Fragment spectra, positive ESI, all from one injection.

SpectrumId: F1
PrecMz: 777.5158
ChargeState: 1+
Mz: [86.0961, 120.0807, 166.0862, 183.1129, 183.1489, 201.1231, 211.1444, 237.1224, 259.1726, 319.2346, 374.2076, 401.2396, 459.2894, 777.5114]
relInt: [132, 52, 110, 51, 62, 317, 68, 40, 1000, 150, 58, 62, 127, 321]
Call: By mass alone: 120.0807 C8H10N+, 86.0961 C5H12N+. No confident formula. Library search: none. RT 6.1 min.

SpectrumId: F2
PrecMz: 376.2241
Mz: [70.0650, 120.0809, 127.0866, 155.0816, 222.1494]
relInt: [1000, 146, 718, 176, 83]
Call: Ion formula probably C20H30N3O4+. A better scan would help confirm this. RT 6.1 min.
Peak formulas, by exact mass: m/z 70.0650 C4H8N+; m/z 120.0809 C8H10N+; m/z 127.0866 C6H11N2O+; m/z 155.0816 C7H11N2O2+; m/z 222.1494 C13H20NO2+

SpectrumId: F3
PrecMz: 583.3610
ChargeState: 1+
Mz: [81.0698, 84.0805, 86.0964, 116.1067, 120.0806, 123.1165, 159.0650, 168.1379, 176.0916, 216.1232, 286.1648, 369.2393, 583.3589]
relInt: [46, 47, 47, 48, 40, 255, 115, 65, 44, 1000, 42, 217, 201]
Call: By mass alone: 123.1165 C9H15+. Tentative formulas, best first: C30H51N2O9+ (97% of fragment height). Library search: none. RT 6.0 min.

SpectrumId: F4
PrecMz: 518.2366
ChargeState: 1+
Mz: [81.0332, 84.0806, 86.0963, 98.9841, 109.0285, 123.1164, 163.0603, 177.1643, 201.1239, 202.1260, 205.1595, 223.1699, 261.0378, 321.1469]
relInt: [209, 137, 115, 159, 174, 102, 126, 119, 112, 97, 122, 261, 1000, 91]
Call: Ion formula probably C25H37NNaO9+. This ion alone may not settle the call. RT 6.0 min.
Peak formulas, by exact mass: m/z 81.0332 C5H5O+; m/z 84.0806 C5H10N+; m/z 86.0963 C5H12N+; m/z 109.0285 C6H5O2+; m/z 123.1164 C9H15+; m/z 163.0603 C6H11O5+; m/z 177.1643 C13H21+; m/z 205.1595 C14H21O+; m/z 223.1699 C14H23O2+; m/z 261.0378 C11H10NaO6+; m/z 321.1469 C19H22NaO3+

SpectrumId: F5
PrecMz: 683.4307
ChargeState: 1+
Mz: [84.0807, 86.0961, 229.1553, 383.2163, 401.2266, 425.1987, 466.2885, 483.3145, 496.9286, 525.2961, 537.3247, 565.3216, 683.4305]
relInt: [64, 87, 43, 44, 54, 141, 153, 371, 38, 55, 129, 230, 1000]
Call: By mass alone: 86.0961 C5H12N+, 84.0807 C5H10N+. No confident formula. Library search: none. RT 6.0 min.

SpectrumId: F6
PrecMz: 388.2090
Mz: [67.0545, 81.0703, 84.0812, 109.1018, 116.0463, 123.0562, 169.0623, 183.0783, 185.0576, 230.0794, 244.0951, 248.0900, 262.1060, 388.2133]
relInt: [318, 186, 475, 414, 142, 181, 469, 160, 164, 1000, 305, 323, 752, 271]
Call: By mass alone: 109.1018 C8H13+, 84.0812 C5H10N+, 81.0703 C6H9+, 67.0545 C5H7+. No confident formula. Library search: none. RT 6.1 min.

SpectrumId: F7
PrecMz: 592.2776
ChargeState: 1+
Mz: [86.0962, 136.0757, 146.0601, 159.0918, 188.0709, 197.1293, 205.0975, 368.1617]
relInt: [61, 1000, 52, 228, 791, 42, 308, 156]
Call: C31H38N5O7+; most likely C31H37N5O7 as [M+H]+. No structure assigned. RT 6.0 min.
Peak formulas, by exact mass: m/z 86.0962 C5H12N+; m/z 136.0757 C8H10NO+; m/z 146.0601 C9H8NO+; m/z 159.0918 C10H11N2+; m/z 188.0709 C11H10NO2+; m/z 197.1293 C10H17N2O2+; m/z 205.0975 C11H13N2O2+; m/z 368.1617 C20H22N3O4+

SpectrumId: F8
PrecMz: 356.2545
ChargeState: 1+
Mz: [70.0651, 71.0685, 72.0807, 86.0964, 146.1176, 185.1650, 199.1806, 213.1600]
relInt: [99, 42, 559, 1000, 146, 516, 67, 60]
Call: C18H34N3O4+; most likely C18H33N3O4 as [M+H]+. No structure assigned. Class: Carboxylic acids and derivatives. RT 6.0 min.
Peak formulas, by exact mass: m/z 70.0651 C4H8N+; m/z 72.0807 C4H10N+; m/z 86.0964 C5H12N+; m/z 146.1176 C7H16NO2+; m/z 185.1650 C10H21N2O+; m/z 199.1806 C11H23N2O+; m/z 213.1600 C11H21N2O2+

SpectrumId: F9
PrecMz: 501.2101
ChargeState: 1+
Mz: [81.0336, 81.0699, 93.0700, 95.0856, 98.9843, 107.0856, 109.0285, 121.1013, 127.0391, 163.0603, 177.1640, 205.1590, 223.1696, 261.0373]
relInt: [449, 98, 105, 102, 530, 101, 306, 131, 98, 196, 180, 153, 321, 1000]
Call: Tentative formulas, best first: C20H38O12P+ (97% of fragment height); C25H34NaO9+ (97% of fragment height). If right, neutral C20H37O12P, [M+H]+. If C20H38O12P+: fragment formulas: 261.0373 C6H14O9P+, 223.1696 C14H23O2+, 205.1590 C14H21O+, 177.1640 C13H21+, 163.0603 C6H11O5+, 127.0391 C6H7O3+, 121.1013 C9H13+, 109.0285 C6H5O2+, 107.0856 C8H11+, 98.9843 H4O4P+, 95.0856 C7H11+, 93.0700 C7H9+, 81.0699 C6H9+, 81.0336 C5H5O+. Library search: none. RT 6.2 min.

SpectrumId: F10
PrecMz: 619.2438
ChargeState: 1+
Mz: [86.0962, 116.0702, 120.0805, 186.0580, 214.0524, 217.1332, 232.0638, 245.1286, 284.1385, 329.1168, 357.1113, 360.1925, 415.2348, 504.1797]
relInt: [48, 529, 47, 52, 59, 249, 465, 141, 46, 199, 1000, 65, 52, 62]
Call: Ion formula probably C29H39N4O9S+. RT 6.2 min.
Peak formulas, by exact mass: m/z 86.0962 C5H12N+; m/z 116.0702 C5H10NO2+; m/z 120.0805 C8H10N+; m/z 186.0580 C8H12NO2S+; m/z 217.1332 C13H17N2O+; m/z 232.0638 C9H14NO4S+; m/z 245.1286 C14H17N2O2+; m/z 284.1385 C16H18N3O2+; m/z 357.1113 C15H21N2O6S+; m/z 360.1925 C19H26N3O4+; m/z 415.2348 C22H31N4O4+; m/z 504.1797 C24H30N3O7S+

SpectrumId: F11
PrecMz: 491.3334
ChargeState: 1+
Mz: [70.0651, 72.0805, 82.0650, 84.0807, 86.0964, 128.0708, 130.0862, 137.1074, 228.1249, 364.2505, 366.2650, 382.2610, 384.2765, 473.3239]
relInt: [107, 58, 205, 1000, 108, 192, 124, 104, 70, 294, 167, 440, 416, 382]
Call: By mass alone: 137.1074 C8H13N2+, 130.0862 C6H12NO2+, 128.0708 C6H10NO2+, 86.0964 C5H12N+, 84.0807 C5H10N+, 82.0650 C5H8N+, 72.0805 C4H10N+, 70.0651 C4H8N+. Tentative formulas, best first: C25H43N6O4+ (97% of fragment height). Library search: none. RT 6.0 min.

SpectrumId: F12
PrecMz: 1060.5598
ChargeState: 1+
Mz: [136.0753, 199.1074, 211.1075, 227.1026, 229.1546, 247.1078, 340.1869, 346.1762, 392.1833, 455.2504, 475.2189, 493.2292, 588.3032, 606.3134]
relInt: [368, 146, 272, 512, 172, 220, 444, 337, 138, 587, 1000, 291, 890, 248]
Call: Ion formula probably C54H82N3O18+. This ion alone may not settle the call. RT 6.0 min.
Peak formulas, by exact mass: m/z 136.0753 C8H10NO+; m/z 199.1074 C9H15N2O3+; m/z 211.1075 C10H15N2O3+; m/z 227.1026 C10H15N2O4+; m/z 229.1546 C11H21N2O3+; m/z 247.1078 C13H15N2O3+; m/z 340.1869 C16H26N3O5+; m/z 346.1762 C18H24N3O4+; m/z 588.3032 C28H46NO12+; m/z 606.3134 C28H48NO13+

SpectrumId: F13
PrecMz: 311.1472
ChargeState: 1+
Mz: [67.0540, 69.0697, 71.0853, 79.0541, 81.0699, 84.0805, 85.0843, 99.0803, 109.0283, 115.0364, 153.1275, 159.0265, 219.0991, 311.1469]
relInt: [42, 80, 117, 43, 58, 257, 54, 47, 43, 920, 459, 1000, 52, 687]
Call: By mass alone: 153.1275 C10H17O+, 84.0805 C5H10N+, 81.0699 C6H9+, 71.0853 C5H11+, 69.0697 C5H9+. No confident formula. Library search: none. RT 5.9 min.

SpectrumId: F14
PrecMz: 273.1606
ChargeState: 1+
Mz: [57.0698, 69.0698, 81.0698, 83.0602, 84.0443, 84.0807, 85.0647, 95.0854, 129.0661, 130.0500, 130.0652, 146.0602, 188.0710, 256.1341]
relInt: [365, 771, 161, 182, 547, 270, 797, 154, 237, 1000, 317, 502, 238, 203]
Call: Ion formula probably C16H21N2O2+. This ion alone may not settle the call. RT 5.9 min.
Peak formulas, by exact mass: m/z 57.0698 C4H9+; m/z 69.0698 C5H9+; m/z 81.0698 C6H9+; m/z 83.0602 C4H7N2+; m/z 84.0443 C4H6NO+; m/z 84.0807 C5H10N+; m/z 85.0647 C5H9O+; m/z 95.0854 C7H11+; m/z 129.0661 C5H9N2O2+; m/z 130.0652 C9H8N+; m/z 146.0602 C9H8NO+; m/z 188.0710 C11H10NO2+; m/z 256.1341 C16H18NO2+

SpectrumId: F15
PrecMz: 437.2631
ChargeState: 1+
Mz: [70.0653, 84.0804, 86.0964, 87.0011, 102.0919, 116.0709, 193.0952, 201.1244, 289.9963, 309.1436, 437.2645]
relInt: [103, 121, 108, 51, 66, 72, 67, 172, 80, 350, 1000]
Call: By mass alone: 116.0709 C5H10NO2+, 102.0919 C5H12NO+, 86.0964 C5H12N+, 84.0804 C5H10N+, 70.0653 C4H8N+. No confident formula. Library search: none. RT 6.0 min.

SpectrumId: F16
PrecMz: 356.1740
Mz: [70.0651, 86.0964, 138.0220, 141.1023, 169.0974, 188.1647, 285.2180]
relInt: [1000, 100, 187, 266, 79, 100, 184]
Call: By mass alone: 169.0974 C8H13N2O2+, 141.1023 C7H13N2O+, 86.0964 C5H12N+, 70.0651 C4H8N+. No confident formula. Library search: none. RT 6.0 min.

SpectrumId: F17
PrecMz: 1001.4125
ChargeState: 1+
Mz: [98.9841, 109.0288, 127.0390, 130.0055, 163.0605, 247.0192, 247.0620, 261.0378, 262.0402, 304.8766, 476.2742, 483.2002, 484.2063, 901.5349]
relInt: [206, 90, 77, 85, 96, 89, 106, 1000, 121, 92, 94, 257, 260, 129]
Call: By mass alone: 127.0390 C6H7O3+, 109.0288 C6H5O2+. No confident formula. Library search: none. RT 5.9 min.

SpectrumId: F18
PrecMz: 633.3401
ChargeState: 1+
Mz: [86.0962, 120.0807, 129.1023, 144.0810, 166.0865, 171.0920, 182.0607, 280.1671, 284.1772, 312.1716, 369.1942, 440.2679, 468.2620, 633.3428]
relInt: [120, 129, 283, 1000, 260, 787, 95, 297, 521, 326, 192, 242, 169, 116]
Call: By mass alone: 171.0920 C11H11N2+, 144.0810 C10H10N+, 129.1023 C6H13N2O+, 120.0807 C8H10N+, 86.0962 C5H12N+. Tentative formulas, best first: C33H49N2O10+ (97% of fragment height). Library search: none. RT 6.2 min.

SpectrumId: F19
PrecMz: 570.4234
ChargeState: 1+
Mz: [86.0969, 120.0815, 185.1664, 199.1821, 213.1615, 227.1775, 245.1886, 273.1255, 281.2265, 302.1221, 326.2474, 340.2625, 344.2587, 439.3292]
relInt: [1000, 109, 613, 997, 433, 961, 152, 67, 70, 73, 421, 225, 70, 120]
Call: By mass alone: 120.0815 C8H10N+, 86.0969 C5H12N+. No confident formula. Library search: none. RT 6.0 min.

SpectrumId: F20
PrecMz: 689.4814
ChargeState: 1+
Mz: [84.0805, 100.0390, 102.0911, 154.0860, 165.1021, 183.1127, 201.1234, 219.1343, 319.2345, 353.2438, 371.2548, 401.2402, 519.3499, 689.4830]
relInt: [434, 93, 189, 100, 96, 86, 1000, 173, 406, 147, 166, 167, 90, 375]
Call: Ion formula probably C33H65N6O9+. RT 5.9 min.
Peak formulas, by exact mass: m/z 84.0805 C5H10N+; m/z 100.0390 C4H6NO2+; m/z 102.0911 C5H12NO+; m/z 154.0860 C8H12NO2+; m/z 165.1021 C9H13N2O+; m/z 183.1127 C9H15N2O2+; m/z 201.1234 C9H17N2O3+; m/z 219.1343 C9H19N2O4+; m/z 319.2345 C14H31N4O4+; m/z 401.2402 C18H33N4O6+; m/z 519.3499 C23H47N6O7+; m/z 689.4830 C33H65N6O9+ (precursor)

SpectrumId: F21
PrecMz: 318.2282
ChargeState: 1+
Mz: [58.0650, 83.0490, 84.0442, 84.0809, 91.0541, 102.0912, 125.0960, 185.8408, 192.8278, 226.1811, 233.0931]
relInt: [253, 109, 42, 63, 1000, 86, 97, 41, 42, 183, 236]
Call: Tentative formulas, best first: C16H32NO5+ (69% of fragment height). If right, neutral C16H31NO5, [M+H]+. If C16H32NO5+: fragments: 226.1811 C13H24NO2+, 125.0960 C8H13O+, 102.0912 C5H12NO+, 91.0541 C7H7+, 84.0809 C5H10N+, 84.0442 C4H6NO+, 83.0490 C5H7O+, 58.0650 C3H8N+. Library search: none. RT 6.1 min.

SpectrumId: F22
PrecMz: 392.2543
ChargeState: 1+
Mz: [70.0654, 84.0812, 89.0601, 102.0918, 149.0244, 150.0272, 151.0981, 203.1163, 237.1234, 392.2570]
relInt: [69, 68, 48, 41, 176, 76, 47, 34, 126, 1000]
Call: By mass alone: 151.0981 C7H11N4+, 102.0918 C5H12NO+, 89.0601 C4H9O2+, 84.0812 C5H10N+, 70.0654 C4H8N+. No confident formula. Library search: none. RT 6.0 min.

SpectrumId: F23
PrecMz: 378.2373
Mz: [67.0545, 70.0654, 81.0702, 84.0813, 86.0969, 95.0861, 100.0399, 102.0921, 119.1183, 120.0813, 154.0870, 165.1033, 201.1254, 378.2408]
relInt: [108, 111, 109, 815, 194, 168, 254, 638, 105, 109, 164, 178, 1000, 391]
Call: C18H33N3NaO4+; most likely C18H33N3O4 as [M+Na]+. No structure assigned. This ion alone may not settle the call. RT 6.0 min.
Peak formulas, by exact mass: m/z 67.0545 C5H7+; m/z 70.0654 C4H8N+; m/z 81.0702 C6H9+; m/z 84.0813 C5H10N+; m/z 86.0969 C5H12N+; m/z 95.0861 C7H11+; m/z 100.0399 C4H6NO2+; m/z 102.0921 C5H12NO+; m/z 119.1183 C5H15N2O+; m/z 120.0813 C8H10N+; m/z 154.0870 C8H12NO2+; m/z 165.1033 C9H13N2O+; m/z 201.1254 C12H18NaO+; m/z 378.2408 C18H33N3NaO4+ (precursor)

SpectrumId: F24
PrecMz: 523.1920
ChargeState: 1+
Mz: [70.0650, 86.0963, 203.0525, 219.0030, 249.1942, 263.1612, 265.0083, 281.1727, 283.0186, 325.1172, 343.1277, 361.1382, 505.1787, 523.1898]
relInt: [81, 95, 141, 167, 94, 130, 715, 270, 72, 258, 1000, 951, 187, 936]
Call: Precursor loses C6H10O5 to 361.1382, C6H12O6 to 343.1277. By mass alone: 86.0963 C5H12N+, 70.0650 C4H8N+. No confident formula. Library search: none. RT 5.9 min.

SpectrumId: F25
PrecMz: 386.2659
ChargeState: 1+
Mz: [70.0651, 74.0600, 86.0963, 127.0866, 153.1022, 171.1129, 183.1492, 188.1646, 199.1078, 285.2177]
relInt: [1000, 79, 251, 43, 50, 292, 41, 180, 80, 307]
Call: C19H36N3O5+; most likely C19H35N3O5 as [M+H]+. No structure assigned. RT 6.0 min.
Chance of each structure for C19H35N3O5 [M+H]+: COC(=O)C(CC(C)C)NC(=O)C1CCCN1C(=O)C(O)C(N)CC(C)C: 0.23; CCC(C)C(NC(=O)C1CCCN1C(=O)C(O)C(N)CC(C)C)C(=O)OC: 0.07; not listed: 0.70
Peak formulas, by exact mass: m/z 70.0651 C4H8N+; m/z 74.0600 C3H8NO+; m/z 86.0963 C5H12N+; m/z 127.0866 C6H11N2O+; m/z 153.1022 C8H13N2O+; m/z 171.1129 C8H15N2O2+; m/z 183.1492 C10H19N2O+; m/z 188.1646 C10H22NO2+; m/z 199.1078 C9H15N2O3+; m/z 285.2177 C15H29N2O3+

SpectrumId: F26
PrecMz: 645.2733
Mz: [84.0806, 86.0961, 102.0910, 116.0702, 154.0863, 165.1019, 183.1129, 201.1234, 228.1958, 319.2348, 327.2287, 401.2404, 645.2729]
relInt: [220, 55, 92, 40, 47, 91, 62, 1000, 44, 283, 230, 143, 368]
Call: By mass alone: 86.0961 C5H12N+, 84.0806 C5H10N+. Tentative formulas, best first: C25H45N2O17+ (92% of fragment height). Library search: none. RT 6.2 min.

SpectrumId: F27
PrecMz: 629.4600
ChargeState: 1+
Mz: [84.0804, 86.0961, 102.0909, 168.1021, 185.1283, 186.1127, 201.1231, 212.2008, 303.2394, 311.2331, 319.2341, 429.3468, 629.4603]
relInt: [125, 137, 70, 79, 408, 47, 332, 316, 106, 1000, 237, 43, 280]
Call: By mass alone: 86.0961 C5H12N+, 84.0804 C5H10N+. No confident formula. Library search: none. RT 6.1 min.

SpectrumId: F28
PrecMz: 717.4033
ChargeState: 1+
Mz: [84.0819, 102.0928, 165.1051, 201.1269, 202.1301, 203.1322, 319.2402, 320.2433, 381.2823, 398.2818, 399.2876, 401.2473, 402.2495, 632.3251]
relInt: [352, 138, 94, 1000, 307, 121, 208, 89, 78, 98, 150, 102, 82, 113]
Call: Ion formula probably C32H57N6O12+. RT 6.2 min.
Peak formulas, by exact mass: m/z 201.1269 C14H17O+; m/z 381.2823 C15H37N6O5+; m/z 399.2876 C22H35N6O+; m/z 632.3251 C28H48N4O12+•

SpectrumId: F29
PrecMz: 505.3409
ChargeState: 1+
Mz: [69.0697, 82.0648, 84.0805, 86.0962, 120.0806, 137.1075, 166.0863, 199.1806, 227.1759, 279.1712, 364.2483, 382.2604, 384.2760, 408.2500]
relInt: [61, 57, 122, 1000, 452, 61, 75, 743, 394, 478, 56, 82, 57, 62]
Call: Tentatively CC(C)CC(N)C(=O)NC(CC(C)C)C(=O)NC(CC(C)C)C(=O)NC(Cc1ccccc1)C(=O)O or a related isomer (C27H44N4O5, [M+H]+). Class: Polypeptides. RT 6.0 min.
Chance of each structure for C27H44N4O5 [M+H]+: CC(C)CC(N)C(=O)NC(CC(C)C)C(=O)NC(CC(C)C)C(=O)NC(Cc1ccccc1)C(=O)O: 0.15; CCC(C)C(N)C(=O)NC(C(=O)NC(C(=O)NC(Cc1ccccc1)C(=O)O)C(C)CC)C(C)CC: 0.06; not listed: 0.79
Peak formulas, by exact mass: m/z 69.0697 C5H9+; m/z 82.0648 C5H8N+; m/z 84.0805 C5H10N+; m/z 86.0962 C5H12N+; m/z 120.0806 C8H10N+; m/z 137.1075 C8H13N2+; m/z 166.0863 C9H12NO2+; m/z 199.1806 C11H23N2O+; m/z 227.1759 C12H23N2O2+; m/z 279.1712 C15H23N2O3+; m/z 364.2483 C21H34NO4+; m/z 382.2604 C21H36NO5+; m/z 384.2760 C21H38NO5+; m/z 408.2500 C21H34N3O5+

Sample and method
Organism or sample type: Streptomyces coelicolor
Mass spectrometer: Orbitrap ID-X
Run details: extract: butanol; method: Orbitrap ID-X LC-MS/MS
Project: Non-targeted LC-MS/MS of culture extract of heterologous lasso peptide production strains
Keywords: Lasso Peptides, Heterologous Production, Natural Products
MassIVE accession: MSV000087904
